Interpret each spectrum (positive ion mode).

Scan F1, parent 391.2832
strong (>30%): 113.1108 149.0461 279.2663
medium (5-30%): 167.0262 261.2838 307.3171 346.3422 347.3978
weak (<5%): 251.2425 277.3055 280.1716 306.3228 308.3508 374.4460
Tentative composition C24H39O4+. This scan alone may not settle the call. Some main peaks are unassigned, so the spectrum may be mixed. RT = 0.2 min

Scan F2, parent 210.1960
strong (>30%): 153.1380 [C9H17N2+ (C3H7N lost)]
medium (5-30%): 96.0805 [C6H10N+] 98.0960 [C6H12N+] 138.1273 [C9H16N+ (C3H8N2 lost)] 150.0902 164.1066 164.9572 192.0640 192.1005 193.1698 [C12H21N2+ (NH3 lost)] 210.1974 [C12H24N3+ precursor]
weak (<5%): 148.1102 149.1194 168.1063
Likely formula C12H23N3 ([M+H]+, ion C12H24N3+). This scan alone may not settle the call. RT = 0.3 min

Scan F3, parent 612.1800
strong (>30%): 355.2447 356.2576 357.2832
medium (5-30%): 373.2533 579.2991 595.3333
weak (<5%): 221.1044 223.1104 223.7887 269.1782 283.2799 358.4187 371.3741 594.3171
Reads as siloxane background ion. This scan alone may not settle the call. RT = 0.3 min

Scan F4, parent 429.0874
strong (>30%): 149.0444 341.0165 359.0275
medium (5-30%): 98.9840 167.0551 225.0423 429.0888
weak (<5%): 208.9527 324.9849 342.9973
Reads as siloxane background ion. RT = 0.4 min

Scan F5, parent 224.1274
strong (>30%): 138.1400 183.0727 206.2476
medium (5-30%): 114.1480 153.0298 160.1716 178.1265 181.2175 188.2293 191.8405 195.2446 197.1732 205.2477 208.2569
Tentative composition C12H18NO3+. Some main peaks are unassigned, so the spectrum may be mixed. RT = 0.5 min

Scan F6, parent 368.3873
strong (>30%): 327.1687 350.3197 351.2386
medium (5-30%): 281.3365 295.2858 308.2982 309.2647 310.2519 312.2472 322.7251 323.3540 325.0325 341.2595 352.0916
Tentative composition C24H50NO+. Some main peaks are unassigned, so the spectrum may be mixed. RT = 0.6 min

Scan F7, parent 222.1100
strong (>30%): 222.1118 [C12H16NO3+ precursor]
medium (5-30%): 119.0488 [C8H7O+] 178.1222 [C11H16NO+ (CO2 lost)]
weak (<5%): 91.0538 161.9816 163.0383 [C9H7O3+ (C3H9N lost)] 163.0751 [C10H11O2+ (C2H5NO lost)] 164.1060 179.9916 204.1372
Likely formula C12H15NO3 ([M+H]+, ion C12H16NO3+). RT = 0.6 min

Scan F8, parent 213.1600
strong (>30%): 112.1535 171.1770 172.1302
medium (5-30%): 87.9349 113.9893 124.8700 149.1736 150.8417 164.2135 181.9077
The ion is C11H21N2O2+. This scan alone may not settle the call. Some main peaks are unassigned, so the spectrum may be mixed. RT = 0.7 min

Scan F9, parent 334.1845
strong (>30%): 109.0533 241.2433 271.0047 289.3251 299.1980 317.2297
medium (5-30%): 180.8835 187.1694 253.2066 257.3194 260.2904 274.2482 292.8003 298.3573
No confident formula. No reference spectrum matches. RT = 0.9 min

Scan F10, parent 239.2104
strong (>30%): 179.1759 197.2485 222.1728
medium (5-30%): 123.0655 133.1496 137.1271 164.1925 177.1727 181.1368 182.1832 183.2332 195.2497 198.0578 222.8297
The ion is C14H27N2O+. This scan alone may not settle the call. Some main peaks are unassigned, so the spectrum may be mixed. RT = 1.0 min

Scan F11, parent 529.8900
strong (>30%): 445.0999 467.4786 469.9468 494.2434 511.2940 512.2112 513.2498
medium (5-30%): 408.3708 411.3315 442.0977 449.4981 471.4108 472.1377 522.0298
Reads as inorganic or metal-containing ion. This scan alone may not settle the call. RT = 1.1 min

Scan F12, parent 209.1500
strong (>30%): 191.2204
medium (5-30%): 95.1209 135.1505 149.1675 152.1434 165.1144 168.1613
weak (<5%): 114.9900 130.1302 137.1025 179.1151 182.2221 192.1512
Mass differences fit C2H2O3 to 135.1505. No confident formula. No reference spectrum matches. RT = 1.1 min

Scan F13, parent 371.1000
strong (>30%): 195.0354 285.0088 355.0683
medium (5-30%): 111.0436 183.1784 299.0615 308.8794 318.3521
Reads as siloxane background ion. RT = 1.2 min

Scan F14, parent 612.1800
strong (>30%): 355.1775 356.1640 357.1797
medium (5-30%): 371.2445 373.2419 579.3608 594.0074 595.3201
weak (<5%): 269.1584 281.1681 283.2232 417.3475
Reads as siloxane background ion. This scan alone may not settle the call. RT = 1.3 min

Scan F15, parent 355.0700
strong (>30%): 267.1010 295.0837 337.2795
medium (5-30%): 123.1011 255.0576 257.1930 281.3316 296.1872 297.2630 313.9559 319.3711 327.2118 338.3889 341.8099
Reads as siloxane background ion. This scan alone may not settle the call. RT = 1.4 min

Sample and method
Organism or sample type: Homo sapiens
Acquired on: LTQ Orbitrap Velos
Material: primary human airway epithelial cells
Treatment: mock infection
Method: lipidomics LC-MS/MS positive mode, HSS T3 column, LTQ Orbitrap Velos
Time: 0 h
Dataset: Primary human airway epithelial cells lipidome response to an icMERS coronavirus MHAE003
